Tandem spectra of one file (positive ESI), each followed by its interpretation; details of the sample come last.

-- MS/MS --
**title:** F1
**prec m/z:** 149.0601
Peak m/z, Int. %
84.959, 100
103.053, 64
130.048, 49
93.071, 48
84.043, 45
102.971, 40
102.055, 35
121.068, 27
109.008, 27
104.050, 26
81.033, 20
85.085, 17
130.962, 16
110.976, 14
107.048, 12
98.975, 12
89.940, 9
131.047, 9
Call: Composition C9H9O2+; not identified further. This scan alone may not settle the call. Much of the strong signal is not assigned to this ion. Retention time: 43 s.

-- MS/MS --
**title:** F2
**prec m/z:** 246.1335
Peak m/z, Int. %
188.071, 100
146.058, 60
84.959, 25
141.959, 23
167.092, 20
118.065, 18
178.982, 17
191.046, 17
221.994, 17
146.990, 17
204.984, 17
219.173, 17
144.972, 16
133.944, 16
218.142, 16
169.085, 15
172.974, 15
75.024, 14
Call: Best ion formula, uncertain: C11H20NO5+. Much of the strong signal is not assigned to this ion. Retention time: 54 s.

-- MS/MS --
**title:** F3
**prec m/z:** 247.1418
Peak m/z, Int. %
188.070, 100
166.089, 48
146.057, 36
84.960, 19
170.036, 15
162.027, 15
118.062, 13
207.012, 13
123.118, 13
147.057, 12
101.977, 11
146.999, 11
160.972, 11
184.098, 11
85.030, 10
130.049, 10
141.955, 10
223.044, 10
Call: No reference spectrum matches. Formula: undetermined. Retention time: 64 s.

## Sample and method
Organism: Homo sapiens
Acquired on: maXis 4G
Preparation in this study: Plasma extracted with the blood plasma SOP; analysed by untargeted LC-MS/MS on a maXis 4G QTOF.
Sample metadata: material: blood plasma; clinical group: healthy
Study: Nobel twin study blood plasma
